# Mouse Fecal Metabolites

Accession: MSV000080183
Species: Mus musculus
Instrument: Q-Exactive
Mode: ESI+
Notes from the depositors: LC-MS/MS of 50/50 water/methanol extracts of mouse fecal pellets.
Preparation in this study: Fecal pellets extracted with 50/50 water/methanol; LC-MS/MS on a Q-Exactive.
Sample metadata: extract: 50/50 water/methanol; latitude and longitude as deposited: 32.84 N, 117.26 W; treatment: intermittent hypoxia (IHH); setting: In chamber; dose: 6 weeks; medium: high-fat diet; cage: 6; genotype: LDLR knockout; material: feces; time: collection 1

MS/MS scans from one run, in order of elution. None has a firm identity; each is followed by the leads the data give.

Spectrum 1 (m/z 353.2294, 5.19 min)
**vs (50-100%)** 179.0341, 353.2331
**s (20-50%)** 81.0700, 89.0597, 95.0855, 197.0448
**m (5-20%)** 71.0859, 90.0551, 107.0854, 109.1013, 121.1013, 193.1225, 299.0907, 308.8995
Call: Low-mass fragments fit 109.1013 C8H13+, 107.0854 C8H11+, 95.0855 C7H11+, 90.0551 C3H8NO2+, 89.0597 C4H9O2+, 81.0700 C6H9+, 71.0859 C5H11+.

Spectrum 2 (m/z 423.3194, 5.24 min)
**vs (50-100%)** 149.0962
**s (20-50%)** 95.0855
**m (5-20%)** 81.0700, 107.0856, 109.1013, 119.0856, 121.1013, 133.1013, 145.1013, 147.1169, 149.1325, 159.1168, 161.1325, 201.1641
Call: Ranked ion formulas (unconfirmed): C24H43N2O4+ (score 0.29, explains 96%). Low-mass fragments fit 161.1325 C12H17+, 159.1168 C12H15+, 149.1325 C11H17+, 147.1169 C11H15+, 145.1013 C11H13+, 133.1013 C10H13+, 119.0856 C9H11+, 109.1013 C8H13+, 107.0856 C8H11+, 95.0855 C7H11+, 81.0700 C6H9+.

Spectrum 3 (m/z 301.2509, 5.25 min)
**vs (50-100%)** 283.2412 [C21H31+ (H2O lost)]
**s (20-50%)** 81.0700 [C6H9+], 95.0855 [C7H11+], 109.1013 [C8H13+], 135.1170 [C10H15+], 147.1170 [C11H15+], 173.1325 [C13H17+], 284.2447
**m (5-20%)** 121.1012, 133.1014 [C10H13+], 149.1327 [C11H17+], 159.1167 [C12H15+], 161.1324 [C12H17+], 201.1640 [C15H21+]
Call: Tentative composition C21H33O+. (p = 0.84).
Structure candidates for C21H32O [M+H]+, most likely first: Allylestrenol, C=CCC1(O)CCC2C3CCC4=CCCCC4C3CCC21C, p=18%; not listed, p=82%

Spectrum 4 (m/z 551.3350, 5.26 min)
**vs (50-100%)** 131.0705 [C6H11O3+]
**m (5-20%)** 57.0339 [C3H5O+], 95.0855 [C7H11+], 132.0739, 155.0104 [C3H8O5P+], 159.1015 [C8H15O3+], 211.0367 [C6H12O6P+], 267.0623 [C9H16O7P+]
**w (0-5%)** 67.0545, 81.0700 [C6H9+], 83.0856, 109.1013, 136.9999, 145.0860
Call: Tentative composition C27H52O9P+.

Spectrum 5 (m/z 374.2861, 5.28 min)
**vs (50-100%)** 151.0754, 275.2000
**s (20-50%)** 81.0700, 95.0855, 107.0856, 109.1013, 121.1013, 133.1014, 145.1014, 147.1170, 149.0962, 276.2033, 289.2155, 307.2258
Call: Low-mass fragments fit 147.1170 C11H15+, 145.1014 C11H13+, 133.1014 C10H13+, 109.1013 C8H13+, 107.0856 C8H11+, 95.0855 C7H11+, 81.0700 C6H9+.

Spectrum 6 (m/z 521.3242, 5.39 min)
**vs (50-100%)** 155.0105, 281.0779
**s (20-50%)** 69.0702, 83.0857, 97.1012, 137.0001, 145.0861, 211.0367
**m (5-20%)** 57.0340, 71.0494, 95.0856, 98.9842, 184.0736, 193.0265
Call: Ranked ion formulas (unconfirmed): C26H50O8P+ (score 0.20, explains 100%). Low-mass fragments fit 97.1012 C7H13+, 95.0856 C7H11+, 83.0857 C6H11+, 69.0702 C5H9+, 57.0340 C3H5O+.

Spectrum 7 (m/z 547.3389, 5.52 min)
**vs (50-100%)** 145.0861 [C7H13O3+], 155.0105 [C3H8O5P+], 281.0778 [C10H18O7P+]
**s (20-50%)** 81.0700 [C6H9+], 95.0855 [C7H11+], 109.1013 [C8H13+], 137.0001 [C3H6O4P+], 193.0265 [C6H10O5P+], 211.0367 [C6H12O6P+]
**m (5-20%)** 67.0546 [C5H7+], 71.0494 [C4H7O+], 83.0856 [C6H11+], 97.1012 [C7H13+], 225.0522 [C7H14O6P+]
Call: C28H52O8P+; most likely C28H51O8P as [M+H]+. No structure assigned. Likely class: Glycerophospholipids. (p = 0.83)

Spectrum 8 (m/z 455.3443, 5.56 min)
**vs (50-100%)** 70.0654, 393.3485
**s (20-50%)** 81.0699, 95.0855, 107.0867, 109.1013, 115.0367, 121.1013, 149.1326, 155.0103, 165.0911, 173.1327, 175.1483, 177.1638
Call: Low-mass fragments fit 173.1327 C13H17+, 149.1326 C11H17+, 109.1013 C8H13+, 107.0867 C8H11+, 95.0855 C7H11+, 81.0699 C6H9+, 70.0654 C4H8N+.

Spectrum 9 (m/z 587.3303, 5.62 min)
**vs (50-100%)** 145.0861 [C7H13O3+], 176.9925 [C3H7NaO5P+], 443.2535
**s (20-50%)** 247.0342 [C7H13NaO6P+], 321.0708, 587.3308 [precursor]
**m (5-20%)** 71.0494 [C4H7O+], 89.0599 [C4H9O2+], 120.9664, 146.0913, 193.0866 [C11H13O3+], 265.0441 [C7H15NaO7P+], 425.2422 [C21H39NaO5P+], 444.2577
Call: Tentative composition C28H53NaO9P+.

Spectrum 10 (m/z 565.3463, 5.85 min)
**vs (50-100%)** 145.0861 [C7H13O3+]
**m (5-20%)** 71.0494 [C4H7O+], 146.0914, 155.0105 [C3H8O5P+], 281.0778 [C10H18O7P+]
**w (0-5%)** 57.0339 [C3H5O+], 81.0700, 89.0598, 95.0855, 97.1012, 98.9842, 137.0018, 211.0373, 225.0522
Call: Tentative composition C28H54O9P+.

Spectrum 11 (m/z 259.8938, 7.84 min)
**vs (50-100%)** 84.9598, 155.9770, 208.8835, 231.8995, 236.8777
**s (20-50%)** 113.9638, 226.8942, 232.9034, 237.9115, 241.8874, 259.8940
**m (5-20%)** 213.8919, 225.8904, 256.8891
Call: Likely inorganic or metal-containing ion. (p = 0.80)
